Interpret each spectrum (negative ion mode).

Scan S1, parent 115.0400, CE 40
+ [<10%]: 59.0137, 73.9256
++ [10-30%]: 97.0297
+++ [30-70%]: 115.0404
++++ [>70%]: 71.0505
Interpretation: Composition C5H7O3-; not identified further. A better scan would help confirm this. Observed at 564 s.
Peaks:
- 115.0404 = precursor
- 97.0297 = C5H5O2- (loss of H2O)
- 71.0505 = C4H7O- (loss of CO2)
- 59.0137 = C2H3O2- (loss of C3H4O)

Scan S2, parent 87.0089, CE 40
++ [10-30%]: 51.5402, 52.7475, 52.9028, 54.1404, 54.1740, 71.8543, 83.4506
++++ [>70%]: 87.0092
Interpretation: Best ion formula, uncertain: C3H3O3-. Possibly formed in the source. Some main peaks are unassigned, so the spectrum may be mixed. The spectrum may be mixed. Observed at 583 s.

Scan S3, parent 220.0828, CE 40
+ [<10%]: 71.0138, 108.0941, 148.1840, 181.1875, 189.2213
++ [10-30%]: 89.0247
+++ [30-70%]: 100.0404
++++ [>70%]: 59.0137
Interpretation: [M-H]- of C8H15NO6; probably N-acetylglucosamine, CC(=O)NC1C(O)OC(CO)C(O)C1O or a near isomer. Class: Organooxygen compounds. Observed at 605 s.
Peaks:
- 100.0404 = C4H6NO2-
- 89.0247 = C3H5O3-
- 71.0138 = C3H3O2-
- 59.0137 = C2H3O2-
Chance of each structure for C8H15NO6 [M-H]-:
- 30% N-Acetyl-D-Mannosamine, CC(=O)NC(C=O)C(O)C(O)C(O)CO
- 12% N-acetylglucosamine, CC(=O)NC1C(O)OC(CO)C(O)C1O
- 58% other

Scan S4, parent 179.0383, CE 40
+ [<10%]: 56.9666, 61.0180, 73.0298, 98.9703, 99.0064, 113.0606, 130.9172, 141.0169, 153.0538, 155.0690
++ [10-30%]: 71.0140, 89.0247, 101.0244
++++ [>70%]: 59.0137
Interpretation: Likely formula C6H12O4S ([M-H]-, ion C6H11O4S-). Class: Organooxygen compounds. Observed at 606 s.
Peaks:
- 113.0606 = C6H9O2- (loss of H2O2S)
- 101.0244 = C4H5O3- (loss of C2H6OS)
- 89.0247 = C3H5O3- (loss of C3H6OS)
- 73.0298 = C3H5O2-
- 71.0140 = C3H3O2-
- 59.0137 = C2H3O2-
Chance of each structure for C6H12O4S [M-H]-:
- 22% S5-methyl-5-thio-ribose, CSCC1OC(O)C(O)C1O
- 12% 2-(hydroxymethyl)-5-methylsulfanyloxolane-3,4-diol, CSC1OC(CO)C(O)C1O
- 3% 2-(hydroxymethyl)-5-sulfanyloxane-3,4-diol, OCC1OCC(S)C(O)C1O
- 3% 2-(sulfanylmethyl)oxane-3,4,5-triol, OC1COC(CS)C(O)C1O (in silico)
- 60% other

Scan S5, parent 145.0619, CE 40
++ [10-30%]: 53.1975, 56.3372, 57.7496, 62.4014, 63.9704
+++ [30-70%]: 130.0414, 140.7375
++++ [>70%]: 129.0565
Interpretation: Best ion formula, uncertain: C5H9N2O3-. Some main peaks are unassigned, so the spectrum may be mixed. Observed at 626 s.

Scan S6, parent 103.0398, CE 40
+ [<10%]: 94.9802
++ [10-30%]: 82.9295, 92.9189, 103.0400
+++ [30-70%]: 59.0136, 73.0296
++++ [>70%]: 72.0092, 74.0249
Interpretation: Composition C4H7O3-; not identified further. Some main peaks are unassigned, so the spectrum may be mixed. Observed at 642 s.

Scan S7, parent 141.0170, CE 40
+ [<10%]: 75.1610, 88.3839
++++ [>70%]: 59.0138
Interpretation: Best ion formula, uncertain: C4H6NaO4-. Another ion of the same compound would help confirm this. Observed at 649 s.
Peaks:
- 59.0138 = C2H3O2- (loss of C2H3NaO2)

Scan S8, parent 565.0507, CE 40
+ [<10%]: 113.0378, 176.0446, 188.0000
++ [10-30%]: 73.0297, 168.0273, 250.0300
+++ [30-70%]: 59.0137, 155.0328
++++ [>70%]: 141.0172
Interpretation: Small ions: 73.0297 C3H5O2-, 59.0137 C2H3O2-. No formula scored well. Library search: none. Observed at 662 s.

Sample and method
Organism: Mus musculus
Mass spectrometer: Thermo Q Exactive Plus Orbitrap
Preparation in this study: BMDMs extracted with cold 80:20 methanol/water; HILIC XBridge Amide column, pH 9 ammonium acetate/hydroxide and acetonitrile gradient; Q Exactive, positive/negative polarity switching, data-dependent MS2.
Genotype: ApoE knockout
Material: bone marrow-derived macrophages
Treatment: untreated
Data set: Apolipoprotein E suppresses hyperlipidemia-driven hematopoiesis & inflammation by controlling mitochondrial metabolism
